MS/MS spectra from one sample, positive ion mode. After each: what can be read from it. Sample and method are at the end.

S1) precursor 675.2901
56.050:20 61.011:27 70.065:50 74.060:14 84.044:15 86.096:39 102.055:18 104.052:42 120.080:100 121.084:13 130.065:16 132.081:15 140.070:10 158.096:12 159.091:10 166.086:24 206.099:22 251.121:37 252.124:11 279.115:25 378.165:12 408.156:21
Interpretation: By mass alone: 159.091 C10H11N2+, 158.096 C11H12N+, 132.081 C9H10N+, 130.065 C9H8N+, 120.080 C8H10N+, 102.055 C4H8NO2+, 86.096 C5H12N+, 84.044 C4H6NO+, 74.060 C3H8NO+, 70.065 C4H8N+, 56.050 C3H6N+. Often a marker: 130.065 (indole methylene), 120.080 (phenylalanine immonium), 86.096 (leucine or isoleucine immonium); isomers are possible. No formula scored well. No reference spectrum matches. RT 4.4 min.

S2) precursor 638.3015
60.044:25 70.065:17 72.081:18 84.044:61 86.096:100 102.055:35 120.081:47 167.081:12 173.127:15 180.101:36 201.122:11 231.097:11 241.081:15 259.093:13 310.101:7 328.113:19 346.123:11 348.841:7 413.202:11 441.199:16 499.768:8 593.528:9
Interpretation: Ion formula probably C29H44N5O11+. (p = 0.52). RT 4.7 min.
Peak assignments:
- 328.113 C13H18N3O7+
- 310.101 C13H16N3O6+
- 241.081 C10H13N2O5+
- 231.097 C9H15N2O5+
- 180.101 C10H14NO2+
- 173.127 C8H17N2O2+
- 167.081 C8H11N2O2+
- 120.081 C8H10N+
- 102.055 C4H8NO2+
- 86.096 C5H12N+
- 84.044 C4H6NO+
- 72.081 C4H10N+
- 70.065 C4H8N+
- 60.044 C2H6NO+

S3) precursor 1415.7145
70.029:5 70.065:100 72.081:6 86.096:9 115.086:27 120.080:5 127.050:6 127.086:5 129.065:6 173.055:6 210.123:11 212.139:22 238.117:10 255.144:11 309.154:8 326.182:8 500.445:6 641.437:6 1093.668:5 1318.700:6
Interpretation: By mass alone: 173.055 C6H9N2O4+, 129.065 C5H9N2O2+, 127.086 C6H11N2O+, 127.050 C5H7N2O2+, 120.080 C8H10N+, 115.086 C5H11N2O+, 86.096 C5H12N+, 72.081 C4H10N+, 70.065 C4H8N+. Often a marker: 70.065 (proline immonium); isomers are possible. No formula scored well. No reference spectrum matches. RT 4.8 min.

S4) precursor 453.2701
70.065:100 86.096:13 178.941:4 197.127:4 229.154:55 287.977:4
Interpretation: Likely formula C22H36N4O6 ([M+H]+, ion C22H37N4O6+). (p = 0.85). RT 4.9 min.
Peak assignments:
- 229.154 C11H21N2O3+
- 86.096 C5H12N+
- 70.065 C4H8N+

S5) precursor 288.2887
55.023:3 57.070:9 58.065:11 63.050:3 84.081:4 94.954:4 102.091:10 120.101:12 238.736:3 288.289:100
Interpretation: Likely formula C17H38NO2 ([M]+, ion C17H38NO2+). (p = 0.83). RT 6.0 min.
Peak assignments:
- 288.289 C17H38NO2+ precursor
- 120.101 C5H14NO2+ (C12H24 lost)
- 102.091 C5H12NO+ (C12H26O lost)
- 84.081 C5H10N+
- 58.065 C3H8N+
- 57.070 C4H9+
Ranked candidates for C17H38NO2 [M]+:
- 0.50 dodecyl-bis(2-hydroxyethyl)-methylazanium, CCCCCCCCCCCC[N+](C)(CCO)CCO
- 0.06 2,3-dihydroxypropyl-dodecyl-dimethylazanium, CCCCCCCCCCCC[N+](C)(C)CC(O)CO
- 0.44 not listed

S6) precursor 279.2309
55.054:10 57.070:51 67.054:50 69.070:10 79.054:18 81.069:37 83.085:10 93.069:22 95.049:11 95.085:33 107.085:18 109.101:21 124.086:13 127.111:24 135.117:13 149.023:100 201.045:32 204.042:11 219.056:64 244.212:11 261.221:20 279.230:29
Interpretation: Composition C18H31O2+; not identified further. Class: Fatty Acyls. (p = 0.99). RT 6.1 min.
Peak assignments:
- 279.230 C18H31O2+ precursor
- 261.221 C18H29O+ (H2O lost)
- 135.117 C10H15+ (C8H16O2 lost)
- 127.111 C8H15O+ (C10H16O lost)
- 109.101 C8H13+ (C10H18O2 lost)
- 107.085 C8H11+ (C10H20O2 lost)
- 95.085 C7H11+ (C11H20O2 lost)
- 95.049 C6H7O+ (C12H24O lost)
- 93.069 C7H9+ (C11H22O2 lost)
- 83.085 C6H11+ (C12H20O2 lost)
- 81.069 C6H9+ (C12H22O2 lost)
- 79.054 C6H7+
- 69.070 C5H9+
- 67.054 C5H7+
- 57.070 C4H9+
- 55.054 C4H7+

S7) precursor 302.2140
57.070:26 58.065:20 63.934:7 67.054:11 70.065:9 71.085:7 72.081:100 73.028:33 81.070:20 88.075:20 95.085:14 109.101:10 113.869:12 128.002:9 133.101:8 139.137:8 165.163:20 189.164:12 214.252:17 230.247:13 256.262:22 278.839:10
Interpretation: By mass alone: 165.163 C12H21+, 109.101 C8H13+, 95.085 C7H11+, 88.075 C4H10NO+, 81.070 C6H9+, 73.028 C3H5O2+, 72.081 C4H10N+, 71.085 C5H11+, 70.065 C4H8N+, 67.054 C5H7+, 58.065 C3H8N+, 57.070 C4H9+. Tentative formulas, best first: C16H32NO2S+ (score 0.37, explains 79%). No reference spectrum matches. RT 6.1 min.

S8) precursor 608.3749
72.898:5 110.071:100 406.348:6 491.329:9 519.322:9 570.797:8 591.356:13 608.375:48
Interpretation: Likely formula C29H49N7O7 ([M+H]+, ion C29H50N7O7+). Class: Polypeptides. A better scan would help confirm this. (p = 0.91). RT 6.2 min.
Peak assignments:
- 608.375 C29H50N7O7+ precursor
- 406.348 C18H44N7O3+
- 110.071 C5H8N3+
Ranked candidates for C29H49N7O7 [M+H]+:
- 0.10 CCCCCCCCCCCCCC(=O)NCC(=O)NC(CC(N)=O)C(=O)NC(Cc1cnc[nH]1)C(=O)NC(C)C(=O)O (in silico)
- 0.90 not listed

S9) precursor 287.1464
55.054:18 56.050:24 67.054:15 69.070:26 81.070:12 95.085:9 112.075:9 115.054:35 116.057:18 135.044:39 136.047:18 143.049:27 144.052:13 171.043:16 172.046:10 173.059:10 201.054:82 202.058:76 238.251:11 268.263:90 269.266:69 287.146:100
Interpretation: Composition C17H20NO3+; not identified further. What was isolated is the M+1 isotope of that ion. RT 6.5 min.

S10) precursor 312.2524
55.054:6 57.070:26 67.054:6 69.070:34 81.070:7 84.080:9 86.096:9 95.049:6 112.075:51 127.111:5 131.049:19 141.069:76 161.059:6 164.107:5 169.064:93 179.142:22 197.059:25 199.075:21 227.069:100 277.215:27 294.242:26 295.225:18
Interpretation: Composition C18H34NO3+; not identified further. (p = 0.96). RT 6.8 min.
Peak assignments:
- 295.225 C18H31O3+ (NH3 lost)
- 294.242 C18H32NO2+ (H2O lost)
- 277.215 C18H29O2+ (H2O + NH3 lost)
- 179.142 C12H19O+ (C6H15NO2 lost)
- 164.107 C10H14NO+ (C8H20O2 lost)
- 141.069 C11H9+ (C7H25NO3 lost)
- 131.049 C9H7O+ (C9H27NO2 lost)
- 127.111 C8H15O+ (C10H19NO2 lost)
- 95.049 C6H7O+
- 81.070 C6H9+
- 69.070 C5H9+
- 67.054 C5H7+
- 57.070 C4H9+
- 55.054 C4H7+

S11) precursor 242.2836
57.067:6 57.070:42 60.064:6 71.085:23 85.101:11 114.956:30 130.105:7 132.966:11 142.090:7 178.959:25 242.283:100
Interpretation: Composition C16H36N+; not identified further. RT 7.0 min.

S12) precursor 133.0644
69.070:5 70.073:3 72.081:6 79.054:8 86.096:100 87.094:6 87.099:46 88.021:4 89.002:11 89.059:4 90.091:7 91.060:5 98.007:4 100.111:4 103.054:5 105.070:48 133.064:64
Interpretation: Losses from the precursor: CO to 105.070. By mass alone: 105.070 C8H9+, 103.054 C8H7+, 86.096 C5H12N+, 79.054 C6H7+, 72.081 C4H10N+. Often a marker: 86.096 (leucine or isoleucine immonium); isomers are possible. No formula scored well. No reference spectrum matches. RT 7.3 min.

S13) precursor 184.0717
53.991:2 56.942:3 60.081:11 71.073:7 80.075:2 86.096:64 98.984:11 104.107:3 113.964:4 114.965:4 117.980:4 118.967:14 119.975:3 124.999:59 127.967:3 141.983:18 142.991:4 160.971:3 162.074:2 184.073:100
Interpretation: By mass alone: 86.096 C5H12N+, 60.081 C3H10N+. No formula scored well. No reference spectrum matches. RT 7.5 min.

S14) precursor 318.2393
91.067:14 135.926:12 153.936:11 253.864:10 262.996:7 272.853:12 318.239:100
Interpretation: Composition C18H33NNaO2+; not identified further. This ion alone may not settle the call. RT 7.5 min.

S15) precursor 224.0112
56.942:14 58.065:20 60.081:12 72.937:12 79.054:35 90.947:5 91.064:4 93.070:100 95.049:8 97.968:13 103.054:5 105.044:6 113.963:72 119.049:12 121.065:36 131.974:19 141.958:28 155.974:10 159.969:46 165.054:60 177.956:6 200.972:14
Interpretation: Reads as inorganic or metal-containing ion. A better scan would help confirm this. (p = 0.78). RT 7.6 min.

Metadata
Species: Homo sapiens
Acquired on: Q Exactive
Treatment: before Trikafta
Clinical group: cystic fibrosis
Study: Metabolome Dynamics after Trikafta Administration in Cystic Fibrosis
Keywords: Cystic fibrosis, TRIKAFTA
